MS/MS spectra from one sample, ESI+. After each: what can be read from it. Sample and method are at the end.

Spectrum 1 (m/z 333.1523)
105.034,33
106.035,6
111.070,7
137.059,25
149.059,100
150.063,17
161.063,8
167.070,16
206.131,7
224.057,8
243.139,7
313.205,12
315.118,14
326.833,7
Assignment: [M+NH4]+ of C18H18O5; best candidate, uncertain: Diethylene glycol dibenzoate, O=C(OCCOCCOC(=O)c1ccccc1)c1ccccc1. The selected precursor is its M+1 isotope peak. It comes off at 1.9 min.

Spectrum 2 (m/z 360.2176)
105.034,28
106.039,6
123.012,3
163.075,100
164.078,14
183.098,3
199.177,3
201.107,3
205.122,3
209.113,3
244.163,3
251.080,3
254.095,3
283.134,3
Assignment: Ion formula probably C21H30NO4+. Another ion of the same compound would help confirm this. It comes off at 1.4 min.
Peak assignments: 163.075 C10H11O2+ | 105.034 C7H5O+

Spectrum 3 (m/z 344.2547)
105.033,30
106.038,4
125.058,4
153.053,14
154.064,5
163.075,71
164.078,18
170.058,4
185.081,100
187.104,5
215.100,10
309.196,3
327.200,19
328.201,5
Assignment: Ion formula probably C22H34NO2+. This scan alone may not settle the call. It comes off at 2.2 min.
Peak assignments: 170.058 C11H8NO+ | 163.075 C10H11O2+ | 154.064 C11H8N+ | 125.058 C7H9O2+ | 105.033 C7H5O+

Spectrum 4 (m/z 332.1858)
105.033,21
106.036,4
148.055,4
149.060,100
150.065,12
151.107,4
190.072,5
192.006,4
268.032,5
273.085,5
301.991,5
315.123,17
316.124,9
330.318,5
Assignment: Ion formula probably C19H26NO4+. This scan alone may not settle the call. It comes off at 1.7 min.
Peak assignments: 149.060 C9H9O2+ | 105.033 C7H5O+

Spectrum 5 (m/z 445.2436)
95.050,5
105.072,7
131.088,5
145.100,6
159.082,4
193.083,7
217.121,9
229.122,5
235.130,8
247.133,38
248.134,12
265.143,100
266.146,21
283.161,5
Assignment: Ion formula probably C22H37O9+. It comes off at 2.4 min.
Peak assignments: 265.143 C15H21O4+ | 235.130 C14H19O3+ | 229.122 C15H17O2+ | 217.121 C14H17O2+ | 193.083 C11H13O3+ | 145.100 C11H13+ | 95.050 C6H7O+

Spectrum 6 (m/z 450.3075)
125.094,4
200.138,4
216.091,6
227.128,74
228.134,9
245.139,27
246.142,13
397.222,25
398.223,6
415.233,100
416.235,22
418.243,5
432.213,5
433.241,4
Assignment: Ion formula probably C22H44NO8+. Some main peaks are unassigned, so the spectrum may be mixed. It comes off at 4.3 min.

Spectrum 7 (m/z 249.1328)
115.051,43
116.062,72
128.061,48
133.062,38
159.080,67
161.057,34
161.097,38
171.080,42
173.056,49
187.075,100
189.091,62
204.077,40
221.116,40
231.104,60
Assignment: Ion formula C11H21O6+; adduct and structure open. This scan alone may not settle the call. It comes off at 2.6 min.

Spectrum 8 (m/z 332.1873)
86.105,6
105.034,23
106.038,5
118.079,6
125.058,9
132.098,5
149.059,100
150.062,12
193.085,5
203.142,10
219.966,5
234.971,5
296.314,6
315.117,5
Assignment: Ion formula probably C19H26NO4+. Likely class: Benzene and substituted derivatives. It comes off at 1.4 min.
Peak assignments: 203.142 C14H19O+ | 193.085 C11H13O3+ | 149.059 C9H9O2+ | 125.058 C7H9O2+ | 105.034 C7H5O+

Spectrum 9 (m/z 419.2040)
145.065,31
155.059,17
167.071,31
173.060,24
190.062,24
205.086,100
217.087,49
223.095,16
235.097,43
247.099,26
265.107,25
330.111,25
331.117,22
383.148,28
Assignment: Likely metal adduct ion. It comes off at 3.6 min.

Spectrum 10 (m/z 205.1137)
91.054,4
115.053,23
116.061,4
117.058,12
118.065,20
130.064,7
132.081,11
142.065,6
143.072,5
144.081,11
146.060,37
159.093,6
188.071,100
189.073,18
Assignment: Likely calcium adduct ion: CaC6H19N3O2+. It comes off at 0.8 min.

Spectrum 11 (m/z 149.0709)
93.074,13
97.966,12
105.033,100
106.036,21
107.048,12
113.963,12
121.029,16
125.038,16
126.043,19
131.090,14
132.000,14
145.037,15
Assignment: Ion formula probably C8H9N2O+. This spectrum alone may not be enough to confirm it. It comes off at 1.5 min.

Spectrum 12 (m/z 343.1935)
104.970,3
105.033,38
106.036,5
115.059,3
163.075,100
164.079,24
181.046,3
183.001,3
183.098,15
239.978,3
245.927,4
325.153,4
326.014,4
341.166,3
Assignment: Ion formula probably C21H27O4+. This scan alone may not settle the call. It comes off at 1.4 min.
Peak assignments: 163.075 C10H11O2+ | 105.033 C7H5O+

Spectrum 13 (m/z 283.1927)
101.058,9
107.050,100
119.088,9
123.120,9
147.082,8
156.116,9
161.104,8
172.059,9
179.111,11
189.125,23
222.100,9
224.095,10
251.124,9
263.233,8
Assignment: Ion formula probably C16H27O4+. This scan alone may not settle the call. It comes off at 3.7 min.
Peak assignments: 189.125 C13H17O+ loss of C3H10O3 | 107.050 C7H7O+ | 101.058 C5H9O2+

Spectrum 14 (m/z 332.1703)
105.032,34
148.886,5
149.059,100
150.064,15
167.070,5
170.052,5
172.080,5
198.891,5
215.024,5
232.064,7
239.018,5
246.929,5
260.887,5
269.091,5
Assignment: Ion formula probably C15H26NO7+. This spectrum alone may not be enough to confirm it. It comes off at 1.5 min.
Peak assignments: 167.070 C9H11O3+ | 149.059 C9H9O2+ | 105.032 C7H5O+

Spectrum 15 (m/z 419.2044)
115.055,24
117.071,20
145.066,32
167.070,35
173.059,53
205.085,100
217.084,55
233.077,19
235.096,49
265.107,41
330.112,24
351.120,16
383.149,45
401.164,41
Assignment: Likely calcium adduct ion: CaC17H35N2O7+. It comes off at 3.0 min.

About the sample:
Source: Homo sapiens
Acquired on: maXis
This injection: material: skin swab
Dataset: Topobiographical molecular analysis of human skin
